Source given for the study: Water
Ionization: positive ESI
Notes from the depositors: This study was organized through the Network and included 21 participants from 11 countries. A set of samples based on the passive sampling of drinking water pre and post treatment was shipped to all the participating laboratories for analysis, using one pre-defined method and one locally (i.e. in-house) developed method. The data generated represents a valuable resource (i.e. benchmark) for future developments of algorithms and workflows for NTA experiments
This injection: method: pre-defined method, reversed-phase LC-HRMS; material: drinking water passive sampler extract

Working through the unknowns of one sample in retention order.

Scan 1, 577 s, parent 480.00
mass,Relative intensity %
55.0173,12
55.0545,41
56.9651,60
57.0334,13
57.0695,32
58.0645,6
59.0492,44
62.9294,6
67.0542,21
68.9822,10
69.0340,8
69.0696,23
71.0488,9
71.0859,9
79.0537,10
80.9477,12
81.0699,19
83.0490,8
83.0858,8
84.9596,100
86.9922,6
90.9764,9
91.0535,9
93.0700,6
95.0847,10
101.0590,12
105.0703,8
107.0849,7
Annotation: Small ions: 105.0703 C8H9+, 93.0700 C7H9+, 83.0858 C6H11+, 83.0490 C5H7O+, 81.0699 C6H9+, 71.0859 C5H11+, 71.0488 C4H7O+, 69.0696 C5H9+, 69.0340 C4H5O+, 67.0542 C5H7+, 59.0492 C3H7O+, 57.0695 C4H9+, 57.0334 C3H5O+, 55.0545 C4H7+.

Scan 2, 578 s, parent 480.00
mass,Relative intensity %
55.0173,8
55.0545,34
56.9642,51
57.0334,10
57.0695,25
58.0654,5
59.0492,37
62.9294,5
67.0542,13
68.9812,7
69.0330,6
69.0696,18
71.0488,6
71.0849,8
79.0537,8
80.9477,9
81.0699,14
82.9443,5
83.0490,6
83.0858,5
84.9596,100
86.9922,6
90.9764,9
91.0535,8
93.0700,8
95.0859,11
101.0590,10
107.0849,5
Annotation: Small ions: 95.0859 C7H11+, 93.0700 C7H9+, 83.0858 C6H11+, 83.0490 C5H7O+, 81.0699 C6H9+, 71.0488 C4H7O+, 69.0696 C5H9+, 67.0542 C5H7+, 59.0492 C3H7O+, 57.0695 C4H9+, 57.0334 C3H5O+, 55.0545 C4H7+.

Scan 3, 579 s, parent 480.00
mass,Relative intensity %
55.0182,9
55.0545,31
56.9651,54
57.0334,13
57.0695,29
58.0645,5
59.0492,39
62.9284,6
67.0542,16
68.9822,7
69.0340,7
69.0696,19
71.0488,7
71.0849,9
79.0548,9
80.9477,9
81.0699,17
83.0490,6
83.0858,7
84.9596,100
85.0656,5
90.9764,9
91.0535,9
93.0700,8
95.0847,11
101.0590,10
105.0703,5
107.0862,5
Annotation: Small ions: 105.0703 C8H9+, 93.0700 C7H9+, 83.0858 C6H11+, 83.0490 C5H7O+, 81.0699 C6H9+, 71.0488 C4H7O+, 69.0696 C5H9+, 69.0340 C4H5O+, 67.0542 C5H7+, 59.0492 C3H7O+, 57.0695 C4H9+, 57.0334 C3H5O+, 55.0545 C4H7+, 55.0182 C3H3O+.

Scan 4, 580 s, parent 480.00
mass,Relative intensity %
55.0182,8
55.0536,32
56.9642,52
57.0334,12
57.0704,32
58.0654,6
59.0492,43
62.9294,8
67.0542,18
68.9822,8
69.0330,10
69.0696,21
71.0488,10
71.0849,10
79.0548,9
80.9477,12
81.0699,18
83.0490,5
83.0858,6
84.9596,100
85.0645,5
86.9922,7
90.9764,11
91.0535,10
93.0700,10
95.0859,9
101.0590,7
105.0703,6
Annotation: Small ions: 105.0703 C8H9+, 95.0859 C7H11+, 93.0700 C7H9+, 85.0645 C5H9O+, 83.0858 C6H11+, 83.0490 C5H7O+, 81.0699 C6H9+, 71.0488 C4H7O+, 69.0696 C5H9+, 67.0542 C5H7+, 59.0492 C3H7O+, 58.0654 C3H8N+, 57.0704 C4H9+, 57.0334 C3H5O+, 55.0182 C3H3O+.

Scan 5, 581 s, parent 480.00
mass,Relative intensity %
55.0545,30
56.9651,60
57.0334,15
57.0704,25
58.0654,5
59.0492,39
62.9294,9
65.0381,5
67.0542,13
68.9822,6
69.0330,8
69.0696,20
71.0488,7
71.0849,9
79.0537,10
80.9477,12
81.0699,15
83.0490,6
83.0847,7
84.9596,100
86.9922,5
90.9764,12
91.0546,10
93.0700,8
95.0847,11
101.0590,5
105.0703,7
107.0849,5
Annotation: Small ions: 105.0703 C8H9+, 93.0700 C7H9+, 91.0546 C7H7+, 83.0490 C5H7O+, 81.0699 C6H9+, 71.0488 C4H7O+, 69.0696 C5H9+, 67.0542 C5H7+, 59.0492 C3H7O+, 58.0654 C3H8N+, 57.0704 C4H9+, 57.0334 C3H5O+, 55.0545 C4H7+.

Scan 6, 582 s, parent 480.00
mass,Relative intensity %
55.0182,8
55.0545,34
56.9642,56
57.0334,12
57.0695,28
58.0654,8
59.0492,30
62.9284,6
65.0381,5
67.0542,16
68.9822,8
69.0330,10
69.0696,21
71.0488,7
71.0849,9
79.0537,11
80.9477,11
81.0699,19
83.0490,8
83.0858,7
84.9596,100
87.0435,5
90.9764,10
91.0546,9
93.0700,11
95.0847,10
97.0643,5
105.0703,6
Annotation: Small ions: 105.0703 C8H9+, 93.0700 C7H9+, 91.0546 C7H7+, 83.0858 C6H11+, 83.0490 C5H7O+, 81.0699 C6H9+, 71.0488 C4H7O+, 69.0696 C5H9+, 67.0542 C5H7+, 59.0492 C3H7O+, 58.0654 C3H8N+, 57.0695 C4H9+, 57.0334 C3H5O+, 55.0545 C4H7+, 55.0182 C3H3O+.

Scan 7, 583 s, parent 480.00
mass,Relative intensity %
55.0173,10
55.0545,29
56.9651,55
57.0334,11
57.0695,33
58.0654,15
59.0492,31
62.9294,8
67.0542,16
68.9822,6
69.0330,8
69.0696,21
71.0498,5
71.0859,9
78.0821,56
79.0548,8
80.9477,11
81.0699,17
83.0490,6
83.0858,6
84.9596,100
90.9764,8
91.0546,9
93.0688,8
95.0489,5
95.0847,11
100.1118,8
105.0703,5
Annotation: Small ions: 105.0703 C8H9+, 100.1118 C6H14N+, 91.0546 C7H7+, 83.0858 C6H11+, 83.0490 C5H7O+, 81.0699 C6H9+, 71.0859 C5H11+, 69.0696 C5H9+, 67.0542 C5H7+, 59.0492 C3H7O+, 58.0654 C3H8N+, 57.0695 C4H9+, 57.0334 C3H5O+, 55.0545 C4H7+.

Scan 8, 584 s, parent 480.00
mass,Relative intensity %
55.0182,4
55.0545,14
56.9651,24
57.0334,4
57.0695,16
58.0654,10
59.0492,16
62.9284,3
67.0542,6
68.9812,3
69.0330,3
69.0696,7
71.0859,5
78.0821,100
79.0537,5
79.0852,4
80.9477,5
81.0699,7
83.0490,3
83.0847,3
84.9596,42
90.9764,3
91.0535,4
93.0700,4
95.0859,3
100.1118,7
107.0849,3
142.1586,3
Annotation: Small ions: 100.1118 C6H14N+, 81.0699 C6H9+, 69.0696 C5H9+, 67.0542 C5H7+, 59.0492 C3H7O+, 58.0654 C3H8N+, 57.0695 C4H9+, 55.0545 C4H7+.

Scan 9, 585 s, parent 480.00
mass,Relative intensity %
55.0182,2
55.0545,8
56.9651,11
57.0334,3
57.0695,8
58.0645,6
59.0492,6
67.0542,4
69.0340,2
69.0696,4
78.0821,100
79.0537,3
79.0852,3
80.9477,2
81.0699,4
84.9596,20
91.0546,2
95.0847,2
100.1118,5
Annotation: Small ions: 59.0492 C3H7O+, 57.0695 C4H9+, 55.0545 C4H7+.

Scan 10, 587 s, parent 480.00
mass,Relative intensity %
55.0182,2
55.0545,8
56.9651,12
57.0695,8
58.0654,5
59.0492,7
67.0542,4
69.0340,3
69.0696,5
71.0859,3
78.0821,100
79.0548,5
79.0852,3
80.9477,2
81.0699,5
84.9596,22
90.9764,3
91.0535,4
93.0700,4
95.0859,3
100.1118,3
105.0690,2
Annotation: Small ions: 59.0492 C3H7O+, 58.0654 C3H8N+, 57.0695 C4H9+, 55.0545 C4H7+.

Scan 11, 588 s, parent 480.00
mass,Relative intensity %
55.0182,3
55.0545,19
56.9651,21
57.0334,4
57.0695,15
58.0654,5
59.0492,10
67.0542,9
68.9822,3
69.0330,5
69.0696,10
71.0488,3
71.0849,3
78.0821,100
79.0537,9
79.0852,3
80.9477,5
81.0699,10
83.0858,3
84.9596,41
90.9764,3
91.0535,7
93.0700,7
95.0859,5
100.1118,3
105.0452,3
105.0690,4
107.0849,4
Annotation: Small ions: 93.0700 C7H9+, 81.0699 C6H9+, 69.0696 C5H9+, 67.0542 C5H7+, 59.0492 C3H7O+, 58.0654 C3H8N+, 57.0695 C4H9+, 55.0545 C4H7+.

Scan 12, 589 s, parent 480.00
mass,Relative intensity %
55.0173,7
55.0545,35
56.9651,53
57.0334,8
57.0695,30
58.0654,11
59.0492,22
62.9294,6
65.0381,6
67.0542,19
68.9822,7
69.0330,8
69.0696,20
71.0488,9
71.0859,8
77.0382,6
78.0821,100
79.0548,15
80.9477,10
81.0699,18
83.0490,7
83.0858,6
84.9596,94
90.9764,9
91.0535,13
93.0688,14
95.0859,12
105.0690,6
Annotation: Small ions: 95.0859 C7H11+, 83.0858 C6H11+, 83.0490 C5H7O+, 81.0699 C6H9+, 77.0382 C6H5+, 71.0859 C5H11+, 71.0488 C4H7O+, 69.0696 C5H9+, 67.0542 C5H7+, 59.0492 C3H7O+, 58.0654 C3H8N+, 57.0695 C4H9+, 57.0334 C3H5O+, 55.0545 C4H7+.

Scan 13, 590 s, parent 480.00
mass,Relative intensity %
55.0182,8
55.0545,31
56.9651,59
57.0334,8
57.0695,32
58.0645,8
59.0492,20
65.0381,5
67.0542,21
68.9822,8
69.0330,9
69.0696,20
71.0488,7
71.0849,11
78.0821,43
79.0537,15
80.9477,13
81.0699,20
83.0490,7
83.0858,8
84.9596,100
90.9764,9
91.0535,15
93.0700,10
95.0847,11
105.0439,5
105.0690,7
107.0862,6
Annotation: Small ions: 93.0700 C7H9+, 83.0858 C6H11+, 83.0490 C5H7O+, 81.0699 C6H9+, 71.0488 C4H7O+, 69.0696 C5H9+, 67.0542 C5H7+, 59.0492 C3H7O+, 57.0695 C4H9+, 57.0334 C3H5O+, 55.0545 C4H7+, 55.0182 C3H3O+.

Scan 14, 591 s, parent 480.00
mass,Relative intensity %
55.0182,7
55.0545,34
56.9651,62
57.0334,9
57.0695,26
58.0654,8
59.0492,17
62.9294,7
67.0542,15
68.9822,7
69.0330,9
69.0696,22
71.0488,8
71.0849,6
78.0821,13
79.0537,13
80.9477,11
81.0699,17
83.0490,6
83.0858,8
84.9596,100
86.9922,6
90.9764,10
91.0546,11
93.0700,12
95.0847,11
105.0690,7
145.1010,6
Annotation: Small ions: 145.1010 C11H13+, 93.0700 C7H9+, 91.0546 C7H7+, 83.0858 C6H11+, 83.0490 C5H7O+, 81.0699 C6H9+, 71.0488 C4H7O+, 69.0696 C5H9+, 67.0542 C5H7+, 59.0492 C3H7O+, 58.0654 C3H8N+, 57.0695 C4H9+, 57.0334 C3H5O+, 55.0545 C4H7+, 55.0182 C3H3O+.

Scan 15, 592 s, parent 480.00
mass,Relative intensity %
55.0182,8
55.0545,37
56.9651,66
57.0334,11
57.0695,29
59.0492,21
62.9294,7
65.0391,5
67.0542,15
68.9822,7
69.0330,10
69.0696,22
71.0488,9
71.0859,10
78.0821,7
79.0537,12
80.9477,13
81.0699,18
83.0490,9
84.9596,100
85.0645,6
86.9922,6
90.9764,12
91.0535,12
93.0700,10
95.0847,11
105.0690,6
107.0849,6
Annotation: Small ions: 93.0700 C7H9+, 85.0645 C5H9O+, 83.0490 C5H7O+, 81.0699 C6H9+, 71.0859 C5H11+, 71.0488 C4H7O+, 69.0696 C5H9+, 67.0542 C5H7+, 65.0391 C5H5+, 59.0492 C3H7O+, 57.0695 C4H9+, 57.0334 C3H5O+, 55.0545 C4H7+, 55.0182 C3H3O+.

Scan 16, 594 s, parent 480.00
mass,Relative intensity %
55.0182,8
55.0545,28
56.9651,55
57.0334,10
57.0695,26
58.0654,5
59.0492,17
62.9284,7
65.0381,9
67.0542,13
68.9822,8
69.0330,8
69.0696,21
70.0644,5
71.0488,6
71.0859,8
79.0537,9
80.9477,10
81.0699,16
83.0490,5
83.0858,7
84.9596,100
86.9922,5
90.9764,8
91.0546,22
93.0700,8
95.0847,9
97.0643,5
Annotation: Small ions: 93.0700 C7H9+, 91.0546 C7H7+, 83.0858 C6H11+, 83.0490 C5H7O+, 81.0699 C6H9+, 71.0859 C5H11+, 71.0488 C4H7O+, 69.0696 C5H9+, 67.0542 C5H7+, 59.0492 C3H7O+, 58.0654 C3H8N+, 57.0695 C4H9+, 57.0334 C3H5O+, 55.0545 C4H7+, 55.0182 C3H3O+. Often a marker: 91.0546 (benzyl or tropylium); isomers are possible.

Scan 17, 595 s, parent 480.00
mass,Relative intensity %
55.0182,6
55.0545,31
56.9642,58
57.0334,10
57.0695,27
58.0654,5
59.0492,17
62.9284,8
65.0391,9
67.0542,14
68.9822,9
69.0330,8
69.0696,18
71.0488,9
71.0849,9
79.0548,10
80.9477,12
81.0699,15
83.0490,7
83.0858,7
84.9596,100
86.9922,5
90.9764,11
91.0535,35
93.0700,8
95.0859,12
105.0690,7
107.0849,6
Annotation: Small ions: 95.0859 C7H11+, 93.0700 C7H9+, 83.0858 C6H11+, 83.0490 C5H7O+, 81.0699 C6H9+, 71.0488 C4H7O+, 69.0696 C5H9+, 67.0542 C5H7+, 65.0391 C5H5+, 59.0492 C3H7O+, 57.0695 C4H9+, 57.0334 C3H5O+, 55.0545 C4H7+, 55.0182 C3H3O+.

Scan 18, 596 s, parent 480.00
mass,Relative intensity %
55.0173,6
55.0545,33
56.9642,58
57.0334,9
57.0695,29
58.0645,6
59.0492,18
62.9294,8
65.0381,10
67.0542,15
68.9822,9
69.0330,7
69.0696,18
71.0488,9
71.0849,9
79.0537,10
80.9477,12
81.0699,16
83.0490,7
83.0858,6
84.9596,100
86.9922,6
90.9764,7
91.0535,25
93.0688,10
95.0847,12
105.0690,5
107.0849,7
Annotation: Small ions: 83.0858 C6H11+, 83.0490 C5H7O+, 81.0699 C6H9+, 71.0488 C4H7O+, 69.0696 C5H9+, 67.0542 C5H7+, 59.0492 C3H7O+, 57.0695 C4H9+, 57.0334 C3H5O+, 55.0545 C4H7+.

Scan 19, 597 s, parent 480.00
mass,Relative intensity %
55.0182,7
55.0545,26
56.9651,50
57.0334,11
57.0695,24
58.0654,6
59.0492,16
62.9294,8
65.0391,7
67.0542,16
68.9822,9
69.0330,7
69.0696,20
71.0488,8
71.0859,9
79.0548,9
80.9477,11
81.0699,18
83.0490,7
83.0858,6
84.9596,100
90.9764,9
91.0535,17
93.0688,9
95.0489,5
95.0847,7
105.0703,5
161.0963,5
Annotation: Small ions: 95.0489 C6H7O+, 83.0858 C6H11+, 83.0490 C5H7O+, 81.0699 C6H9+, 71.0859 C5H11+, 71.0488 C4H7O+, 69.0696 C5H9+, 67.0542 C5H7+, 65.0391 C5H5+, 59.0492 C3H7O+, 58.0654 C3H8N+, 57.0695 C4H9+, 57.0334 C3H5O+, 55.0545 C4H7+, 55.0182 C3H3O+.
